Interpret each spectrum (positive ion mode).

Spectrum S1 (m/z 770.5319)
184.0739 2
262.0584 2
265.2509 1
313.2759 2
334.2726 4
337.2694 4
339.2908 44 C21H39O3+
432.2510 2 C21H39NO6P+
506.2849 4 C24H45NO8P+
577.5144 18
585.5110 2 C35H69O6+
585.5317 9
599.4781 3 C35H68O5P+
599.5095 9
627.5243 7
752.5377 1
752.5880 2
770.5391 100 C42H77NO9P+ (precursor)
A weak lead: PS O-36:4, C42H76NO9P, [M+H]+. It comes off at 5.8 min.

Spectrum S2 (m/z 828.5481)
184.0731 1
264.2673 1
459.2155 3
546.2509 2
623.5039 2
643.5606 1
645.4852 14
648.6253 2
741.4755 14 C41H69NNaO7P+•
769.4777 14 C43H71NaO8P+ (loss of C3H9N)
770.5665 1
807.5854 1
810.6909 3
825.8946 1
828.5493 100 C46H80NNaO8P+ (precursor)
C46H80NNaO8P+; most likely C46H80NO8P as [M+Na]+. No structure assigned. Class: Glycerophospholipids. It comes off at 6.3 min.

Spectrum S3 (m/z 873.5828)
184.0719 12
613.5549 100 C41H73O3+
679.5472 4
688.6356 7
733.5554 6 C44H78O6P+
776.6281 4
873.5759 16
Tentative composition C47H86O12P+. Another ion of the same compound would help confirm this. It comes off at 6.2 min.

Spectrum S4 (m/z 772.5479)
336.2902 18 C21H38NO2+
339.2899 100 C21H39O3+
434.2666 8 C21H41NO6P+
506.2881 5 C24H45NO8P+
587.5398 13 C39H71O3+
772.5477 87 C42H79NO9P+ (precursor)
A weak lead: PS O-36:3, C42H78NO9P, [M+H]+. It comes off at 6.1 min.

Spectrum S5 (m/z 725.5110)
59.0635 3
116.9689 4
183.0462 2
195.0357 38
262.2523 5
263.2578 9
264.2690 2
287.2422 2
313.2735 3 C19H37O3+
545.5049 3 C33H70O3P+
545.5239 9
563.5245 5
575.5128 12
599.5046 26 C39H67O4+
599.5374 3 C40H71O3+
707.5643 19
708.5951 1
725.5115 100 C41H74O8P+ (precursor)
C41H74O8P+; most likely C41H73O8P as [M+H]+. No structure assigned. It comes off at 5.8 min.
Ranked candidates for C41H73O8P [M+H]+: CCCCCC=CCC=CCC=CCC=CCCCC(=O)OC(COC(=O)CCCCCCCCCCCCCCC)COP(=O)(O)OCC: 46% | CCCCCC=CCC=CCCCCCCCC(=O)OCC(COP(=O)(O)OCC)OC(=O)CCCCCCCC=CCC=CCCCCC: 11% | something else: 43%

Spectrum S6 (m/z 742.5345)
313.2732 8 C19H37O3+
599.5031 100 C39H67O4+
725.5096 11 C41H74O8P+ (loss of NH3)
742.5393 27 C41H77NO8P+ (precursor)
Tentatively CCCCCC=CCC=CCC=CCC=CCCCC(=O)OC(COC(=O)CCCCCCCCCCCCCCC)COP(=O)(O)OCC or a related isomer (C41H73O8P, [M+NH4]+). Class: Glycerophospholipids. It comes off at 5.8 min.
Ranked candidates for C41H73O8P [M+NH4]+: CCCCCC=CCC=CCC=CCC=CCCCC(=O)OC(COC(=O)CCCCCCCCCCCCCCC)COP(=O)(O)OCC: 52% | CCCCCC=CCC=CCC=CCC=CCCCC(=O)OCC(COP(=O)(O)OCC)OC(=O)CCCCCCCCCCCCCCC (in silico): 3% | something else: 45%

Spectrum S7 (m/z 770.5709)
184.0731 20 C5H15NO4P+
311.2593 2 C19H35O3+
337.2742 2 C21H37O3+
573.4858 4 C37H65O4+
579.5316 7
580.5339 8 C36H70NO4+
581.5403 41
591.4984 2 C37H67O5+
627.5321 14
753.5465 5 C43H78O8P+ (loss of NH3)
770.5685 100 C43H81NO8P+ (precursor)
Tentative composition C43H81NO8P+. A better scan would help confirm this. It comes off at 6.3 min.
Ranked candidates for C43H77O8P [M+NH4]+: CCCCCC=CCC=CCCCCCCCCCC(=O)OC(COC(=O)CCCCCCCC=CCC=CCCCCC)COP(=O)(O)OCC: 30% | CCCCCCC=CCC=CCCCCCCCC(=O)OCC(COP(=O)(O)OCC)OC(=O)CCCCCCCC=CCC=CCCCCCC: 5% | CCCCC=CCC=CCCCCCCCC(=O)OCC(COP(=O)(O)OCC)OC(=O)CCCCCCCCCC=CCC=CCCCCCC: 3% | something else: 62%

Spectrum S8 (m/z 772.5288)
336.2873 2
339.2892 9 C21H39O3+
385.2745 34
388.2603 16 C20H39NO4P+
508.2799 3 C27H43NO6P+
579.5325 1
629.5385 4
631.5068 11
754.5272 2
772.5303 100 C45H75NO7P+ (precursor)
Likely the lipid PE O-40:9 (C45H74NO7P, [M+H]+). It comes off at 6.3 min.

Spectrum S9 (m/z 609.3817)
59.0631 16
104.1078 8 C5H14NO+
125.0026 2
184.0738 38 C5H15NO4P+
185.0785 6
195.0365 7
313.2744 2
415.2118 5
426.4057 3
480.3468 2
591.4625 22
609.3793 100 C36H54N2O4P+ (precursor)
Tentative composition C36H54N2O4P+. Another ion of the same compound would help confirm this. It comes off at 5.7 min.

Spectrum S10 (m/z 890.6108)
613.5546 100 C41H73O3+
705.5796 21 C40H82O7P+
790.6526 4
792.6587 10
832.5846 4
873.5817 37 C47H86O12P+ (loss of NH3)
890.5995 26
A weak lead: PI O-38:4, C47H85O12P, [M+NH4]+. A better scan would help confirm this. It comes off at 6.2 min.

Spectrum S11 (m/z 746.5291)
184.0737 2
310.2740 13 C19H36NO2+
311.2585 3
339.2900 79 C21H39O3+
408.2507 5 C19H39NO6P+
506.2892 3 C24H45NO8P+
561.5240 8 C37H69O3+
603.5241 2
728.5327 3
746.5324 100 C40H77NO9P+ (precursor)
A weak lead: PS O-34:2, C40H76NO9P, [M+H]+. It comes off at 6.0 min.

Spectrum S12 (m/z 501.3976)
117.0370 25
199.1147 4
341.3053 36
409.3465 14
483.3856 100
Candidate ion formulas, none certain: C29H57O4S+, score 0.49. It comes off at 5.8 min.

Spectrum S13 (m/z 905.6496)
262.2526 3
264.2694 4 C18H34N+
610.5903 8
628.5352 4 C37H74NO4S+
628.5947 27
790.6534 100
806.5713 14
808.6646 32 C48H90NO8+ (loss of H3NO3S)
870.6100 3
888.6197 54 C48H90NO11S+ (loss of NH3)
A weak lead: SHexCer 42:3;O2, C48H89NO11S, [M+NH4]+. It comes off at 6.4 min.

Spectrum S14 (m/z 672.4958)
285.2416 40 C17H33O3+
311.2583 18 C19H35O3+
337.2756 2
341.3064 2 C21H41O3+
362.2457 9 C18H37NO4P+
388.2616 21 C20H39NO4P+
408.2535 2 C19H39NO6P+
509.4588 2 C32H61O4+
523.4685 1
531.4779 18 C35H63O3+
637.5389 7
654.4865 2 C37H69NO6P+ (loss of H2O)
670.3397 1
672.4955 100 C37H71NO7P+ (precursor)
A weak lead: PE O-32:3, C37H70NO7P, [M+H]+. It comes off at 6.2 min.

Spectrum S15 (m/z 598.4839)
76.0230 9
122.0270 23 C3H8NO2S+
314.2524 18 C18H36NOS+
342.2481 58 C19H36NO2S+
360.2560 66 C19H38NO3S+
563.4686 4
598.4864 100 C35H68NO4S+ (precursor)
Tentative composition C35H68NO4S+. Class: Carboxylic acids and derivatives. It comes off at 5.8 min.
Ranked candidates for C35H67NO4S [M+H]+: 2-[di(hexadecanoyl)amino]-3-sulfanylpropanoic acid, CCCCCCCCCCCCCCCC(=O)N(C(=O)CCCCCCCCCCCCCCC)C(CS)C(=O)O: 24% | 2-(hexadecanoylamino)-3-hexadecanoylsulfanylpropanoic acid, CCCCCCCCCCCCCCCC(=O)NC(CSC(=O)CCCCCCCCCCCCCCC)C(=O)O: 13% | something else: 63%

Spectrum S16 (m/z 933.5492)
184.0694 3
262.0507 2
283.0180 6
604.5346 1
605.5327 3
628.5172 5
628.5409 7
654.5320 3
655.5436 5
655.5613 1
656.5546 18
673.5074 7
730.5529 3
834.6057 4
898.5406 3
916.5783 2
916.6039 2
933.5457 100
Tentative composition C49H83NaO13P+. It comes off at 5.8 min.

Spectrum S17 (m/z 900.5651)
184.0736 12 C7H15KNO2+
706.5363 100
732.5501 4
900.5606 30 C46H87KNO11S+ (precursor)
A weak lead: SHexCer 40:2;O2, C46H87NO11S, [M+K]+. Another ion of the same compound would help confirm this. It comes off at 6.2 min.

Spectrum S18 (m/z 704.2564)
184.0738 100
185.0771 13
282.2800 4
Candidate ion formulas, none certain: C38H39N3NaO9+, score 0.50. If right, neutral C38H39N3O9, [M+Na]+. It comes off at 6.2 min.

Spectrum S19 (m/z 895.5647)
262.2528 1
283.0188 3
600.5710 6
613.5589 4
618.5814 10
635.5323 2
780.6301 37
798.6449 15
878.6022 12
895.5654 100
Tentative composition C47H85NaO12P+. It comes off at 6.2 min.

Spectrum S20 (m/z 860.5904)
184.0735 6
250.2548 4
264.2658 8
431.1905 5
546.2516 4
582.5576 12
600.5548 9
600.5807 16 C41H76O2+•
675.5302 19
675.5727 6 C43H79O3S+
675.6242 20
692.5200 6
713.4462 5
762.6218 100 C46H84NO7+ (loss of H2O4S)
780.6198 23
780.6485 4
800.4584 14
860.5943 37 C46H86NO11S+ (precursor)
Likely the lipid SHexCer 40:3;O2 (C46H85NO11S, [M+H]+). It comes off at 5.8 min.

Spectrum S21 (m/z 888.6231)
262.2516 8 C18H32N+
264.2701 5 C18H34N+
610.5939 9
628.6006 28
646.6127 3
741.4783 6
790.6555 100 C48H88NO7+ (loss of H2O4S)
808.6655 28 C48H90NO8+ (loss of SO3)
828.5096 6
888.6213 24 C48H90NO11S+ (precursor)
A weak lead: SHexCer 42:3;O2, C48H89NO11S, [M+H]+. It comes off at 6.4 min.

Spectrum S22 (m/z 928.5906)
651.5336 100
911.5638 15 C49H84O13P+ (loss of NH3)
928.5892 13 C49H87NO13P+ (precursor)
A weak lead: PI 40:6, C49H83O13P, [M+NH4]+. It comes off at 5.8 min.

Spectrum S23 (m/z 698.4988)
119.0858 20 C9H11+
135.0800 3
267.2678 18 C18H35O+
395.3144 4
413.3265 56 C24H45O5+
529.3890 33 C33H53O5+
547.4005 89 C33H55O6+
681.4722 100 C42H65O7+ (loss of NH3)
698.4990 69 C42H68NO7+ (precursor)
Tentative composition C42H68NO7+. It comes off at 5.9 min.
Ranked candidates for C42H64O7 [M+NH4]+: CCCCCCCCCCCCCCCCCC(=O)OCC(O)C1OC(c2ccc(C)c(C)c2)OC2COC(c3ccc(C)c(C)c3)OC21: 23% | something else: 77%

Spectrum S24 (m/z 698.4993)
119.0862 28 C9H11+
413.3257 4 C24H45O5+
547.3981 7 C33H55O6+
681.4711 100 C42H65O7+ (loss of NH3)
698.4998 40 C42H68NO7+ (precursor)
Tentative composition C42H68NO7+. It comes off at 6.2 min.
Ranked candidates for C42H64O7 [M+NH4]+: CCCCCCCCCCCCCCCCCC(=O)OCC(O)C1OC(c2ccc(C)c(C)c2)OC2COC(c3ccc(C)c(C)c3)OC21: 14% | something else: 86%

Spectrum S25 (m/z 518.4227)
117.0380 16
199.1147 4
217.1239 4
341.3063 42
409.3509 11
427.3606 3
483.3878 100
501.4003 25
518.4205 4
Candidate ion formulas, none certain: C29H60NO4S+, score 0.49. Losses from the precursor: H2O + NH3 to 483.3878. It comes off at 5.8 min.

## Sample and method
Source: Mus musculus
Study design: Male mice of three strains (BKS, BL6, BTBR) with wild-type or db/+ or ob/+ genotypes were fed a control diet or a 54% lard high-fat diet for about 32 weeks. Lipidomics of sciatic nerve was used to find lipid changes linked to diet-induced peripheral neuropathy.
Strain: BTBR
Method: QTOF positive mode
Time: 36 weeks of age
Material: sciatic nerve
Treatment: high-fat diet (54% kcal lard)
Genotype: wild type
Data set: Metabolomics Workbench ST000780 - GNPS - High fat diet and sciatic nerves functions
